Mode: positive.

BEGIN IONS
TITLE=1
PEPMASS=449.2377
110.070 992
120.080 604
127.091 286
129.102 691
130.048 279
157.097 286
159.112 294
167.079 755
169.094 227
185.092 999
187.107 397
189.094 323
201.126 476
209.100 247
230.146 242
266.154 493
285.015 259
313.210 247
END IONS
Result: No confident formula. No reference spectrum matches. Observed at 211 s.

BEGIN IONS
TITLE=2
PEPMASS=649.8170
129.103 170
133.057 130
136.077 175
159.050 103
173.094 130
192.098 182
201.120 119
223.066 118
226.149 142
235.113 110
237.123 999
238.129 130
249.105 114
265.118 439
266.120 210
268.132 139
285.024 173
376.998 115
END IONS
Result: Small ions: 129.103 C6H13N2O+. No confident formula. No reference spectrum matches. Observed at 213 s.

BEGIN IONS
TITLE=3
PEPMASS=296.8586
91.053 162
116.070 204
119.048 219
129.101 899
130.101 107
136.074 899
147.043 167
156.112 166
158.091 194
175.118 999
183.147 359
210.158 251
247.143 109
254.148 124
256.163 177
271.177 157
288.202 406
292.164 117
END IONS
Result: No confident formula. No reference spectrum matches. Observed at 215 s.

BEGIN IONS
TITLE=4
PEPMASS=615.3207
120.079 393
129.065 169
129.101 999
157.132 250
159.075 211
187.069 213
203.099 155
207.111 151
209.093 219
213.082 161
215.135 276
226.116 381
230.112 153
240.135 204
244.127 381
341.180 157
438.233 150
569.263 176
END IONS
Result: No confident formula. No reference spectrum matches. Observed at 230 s.

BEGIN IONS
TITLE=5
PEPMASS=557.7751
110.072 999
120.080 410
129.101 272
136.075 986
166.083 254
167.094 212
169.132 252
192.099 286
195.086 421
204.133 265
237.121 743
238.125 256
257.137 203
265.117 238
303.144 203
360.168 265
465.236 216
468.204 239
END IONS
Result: Small ions: 120.080 C8H10N+. Often a marker: 120.080 (phenylalanine immonium); isomers are possible. No confident formula. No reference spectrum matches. Observed at 233 s.

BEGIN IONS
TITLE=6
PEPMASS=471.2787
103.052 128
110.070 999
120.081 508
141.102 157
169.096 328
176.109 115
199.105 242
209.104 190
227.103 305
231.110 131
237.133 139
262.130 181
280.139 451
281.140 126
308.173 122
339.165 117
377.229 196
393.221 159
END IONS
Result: Small ions: 120.081 C8H10N+. Often a marker: 120.081 (phenylalanine immonium); isomers are possible. No confident formula. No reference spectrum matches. Observed at 237 s.

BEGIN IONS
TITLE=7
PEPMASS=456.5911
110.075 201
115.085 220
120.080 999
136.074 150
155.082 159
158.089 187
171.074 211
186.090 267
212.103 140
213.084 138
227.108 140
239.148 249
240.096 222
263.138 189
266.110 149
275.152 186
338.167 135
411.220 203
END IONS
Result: Small ions: 115.085 C5H11N2O+. No confident formula. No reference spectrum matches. Observed at 254 s.

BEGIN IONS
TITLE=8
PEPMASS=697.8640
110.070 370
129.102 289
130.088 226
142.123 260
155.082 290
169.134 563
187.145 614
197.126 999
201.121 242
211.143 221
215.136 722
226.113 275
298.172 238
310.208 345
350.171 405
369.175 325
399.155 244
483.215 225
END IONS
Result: No confident formula. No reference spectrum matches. Observed at 255 s.

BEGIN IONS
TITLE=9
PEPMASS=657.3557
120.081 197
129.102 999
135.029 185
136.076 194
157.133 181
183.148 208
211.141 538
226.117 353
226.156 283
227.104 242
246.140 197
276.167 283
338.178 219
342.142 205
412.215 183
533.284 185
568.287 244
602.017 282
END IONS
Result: Small ions: 136.076 C8H10NO+, 120.081 C8H10N+. Often a marker: 136.076 (tyrosine immonium), 120.081 (phenylalanine immonium); isomers are possible. No confident formula. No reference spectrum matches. Observed at 258 s.

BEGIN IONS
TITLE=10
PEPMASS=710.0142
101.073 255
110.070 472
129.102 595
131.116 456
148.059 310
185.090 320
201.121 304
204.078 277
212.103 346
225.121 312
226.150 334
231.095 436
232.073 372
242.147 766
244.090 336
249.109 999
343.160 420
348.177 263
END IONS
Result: No confident formula. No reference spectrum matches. Observed at 262 s.

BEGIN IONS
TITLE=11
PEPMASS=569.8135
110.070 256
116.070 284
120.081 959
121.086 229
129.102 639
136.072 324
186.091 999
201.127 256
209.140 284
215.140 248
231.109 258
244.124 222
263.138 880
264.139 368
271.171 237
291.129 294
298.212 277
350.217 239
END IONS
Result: Small ions: 120.081 C8H10N+, 116.070 C5H10NO2+. Often a marker: 120.081 (phenylalanine immonium); isomers are possible. No confident formula. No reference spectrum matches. Observed at 284 s.

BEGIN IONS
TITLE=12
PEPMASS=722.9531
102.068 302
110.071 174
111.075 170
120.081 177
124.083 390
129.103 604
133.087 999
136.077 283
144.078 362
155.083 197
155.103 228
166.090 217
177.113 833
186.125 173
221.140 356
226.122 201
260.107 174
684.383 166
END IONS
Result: Small ions: 129.103 C6H13N2O+, 120.081 C8H10N+. Often a marker: 120.081 (phenylalanine immonium); isomers are possible. No confident formula. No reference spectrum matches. Observed at 317 s.

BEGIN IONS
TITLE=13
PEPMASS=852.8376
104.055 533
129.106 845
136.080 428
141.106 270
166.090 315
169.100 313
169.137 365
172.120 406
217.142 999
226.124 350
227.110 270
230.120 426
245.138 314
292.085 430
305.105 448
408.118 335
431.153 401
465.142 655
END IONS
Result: No confident formula. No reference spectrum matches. Observed at 318 s.

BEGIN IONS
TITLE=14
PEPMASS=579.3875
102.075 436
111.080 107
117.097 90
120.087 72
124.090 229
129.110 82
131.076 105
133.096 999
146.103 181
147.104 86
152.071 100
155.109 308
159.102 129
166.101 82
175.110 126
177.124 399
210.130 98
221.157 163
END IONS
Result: Small ions: 152.071 C8H10NO2+, 133.096 C5H13N2O2+. No confident formula. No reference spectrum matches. Observed at 332 s.

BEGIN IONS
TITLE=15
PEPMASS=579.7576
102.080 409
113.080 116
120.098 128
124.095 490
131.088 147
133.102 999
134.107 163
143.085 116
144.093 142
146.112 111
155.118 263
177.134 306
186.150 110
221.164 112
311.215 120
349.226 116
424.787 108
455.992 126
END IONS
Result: Small ions: 143.085 C11H11+, 133.102 C10H13+. No confident formula. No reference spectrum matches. Observed at 333 s.

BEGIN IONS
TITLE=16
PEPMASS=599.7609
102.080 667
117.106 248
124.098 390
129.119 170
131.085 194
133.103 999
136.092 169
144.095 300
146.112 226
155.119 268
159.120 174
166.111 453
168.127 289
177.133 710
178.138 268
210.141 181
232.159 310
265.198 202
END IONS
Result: Small ions: 131.085 C10H11+. No confident formula. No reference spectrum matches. Observed at 333 s.

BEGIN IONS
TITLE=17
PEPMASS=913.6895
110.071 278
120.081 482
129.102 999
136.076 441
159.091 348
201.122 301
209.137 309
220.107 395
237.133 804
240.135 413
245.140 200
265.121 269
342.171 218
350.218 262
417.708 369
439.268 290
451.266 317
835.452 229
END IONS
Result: Small ions: 120.081 C8H10N+. Often a marker: 120.081 (phenylalanine immonium); isomers are possible. No confident formula. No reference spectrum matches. Observed at 365 s.

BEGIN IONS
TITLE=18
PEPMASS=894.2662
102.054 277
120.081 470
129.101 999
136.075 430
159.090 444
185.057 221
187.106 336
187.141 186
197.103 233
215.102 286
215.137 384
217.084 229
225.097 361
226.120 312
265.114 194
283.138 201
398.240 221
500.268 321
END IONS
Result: Small ions: 120.081 C8H10N+, 102.054 C4H8NO2+. Often a marker: 120.081 (phenylalanine immonium); isomers are possible. No confident formula. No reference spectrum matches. Observed at 398 s.

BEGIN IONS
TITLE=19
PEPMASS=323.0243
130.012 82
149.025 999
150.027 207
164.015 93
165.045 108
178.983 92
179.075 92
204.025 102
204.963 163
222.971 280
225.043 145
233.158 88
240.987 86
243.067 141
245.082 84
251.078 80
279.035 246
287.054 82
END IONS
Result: Mass differences fit CO2 to 279.035, SO3 to 243.067. No confident formula. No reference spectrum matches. Observed at 409 s.

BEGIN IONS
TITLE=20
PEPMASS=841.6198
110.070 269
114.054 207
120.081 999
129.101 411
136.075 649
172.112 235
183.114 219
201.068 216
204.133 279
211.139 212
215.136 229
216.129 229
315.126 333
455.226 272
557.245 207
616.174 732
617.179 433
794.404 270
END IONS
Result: Small ions: 172.112 C12H14N+, 120.081 C8H10N+. Often a marker: 120.081 (phenylalanine immonium); isomers are possible. No confident formula. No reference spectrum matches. Observed at 450 s.

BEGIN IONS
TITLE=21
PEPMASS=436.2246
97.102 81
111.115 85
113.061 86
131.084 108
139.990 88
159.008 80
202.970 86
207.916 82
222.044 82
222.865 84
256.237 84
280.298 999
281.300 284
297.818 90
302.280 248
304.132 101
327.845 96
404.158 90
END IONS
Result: Small ions: 111.115 C8H15+, 97.102 C7H13+. Tentative formulas, best first: C20H39NO5PS+, score 0.08. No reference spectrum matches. Observed at 487 s.

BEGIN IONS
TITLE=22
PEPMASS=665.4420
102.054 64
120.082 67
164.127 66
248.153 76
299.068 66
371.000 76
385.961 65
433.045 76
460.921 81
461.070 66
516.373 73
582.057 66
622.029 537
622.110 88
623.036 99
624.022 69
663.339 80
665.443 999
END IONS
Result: Small ions: 164.127 C7H18NO3+, 120.082 C8H10N+, 102.054 C4H8NO2+. No confident formula. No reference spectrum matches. Observed at 515 s.

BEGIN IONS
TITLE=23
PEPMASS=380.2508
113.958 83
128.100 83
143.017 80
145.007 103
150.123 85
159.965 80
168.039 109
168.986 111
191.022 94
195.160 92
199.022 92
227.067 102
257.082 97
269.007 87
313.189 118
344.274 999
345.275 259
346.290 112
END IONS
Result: Mass differences fit HCl to 344.274. Small ions: 168.039 C6H6N3O3+. No confident formula. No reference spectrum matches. Observed at 706 s.

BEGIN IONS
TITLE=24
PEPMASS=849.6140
141.150 55
194.126 55
236.083 45
281.130 52
301.134 51
314.173 49
412.298 45
439.096 43
478.178 50
478.235 48 C25H37NO6P+
489.208 47
519.244 47
524.293 65
531.234 47
547.441 45
577.324 52 C32H50O7P+
846.700 61
849.614 999 precursor
END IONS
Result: Ion formula probably C48H86N2O8P+. This ion alone may not settle the call. Estimated probability 0.59. Observed at 735 s.

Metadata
Organism or sample type: Homo sapiens
MS platform: maXis
This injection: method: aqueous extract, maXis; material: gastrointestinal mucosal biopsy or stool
Data set: Human dataset
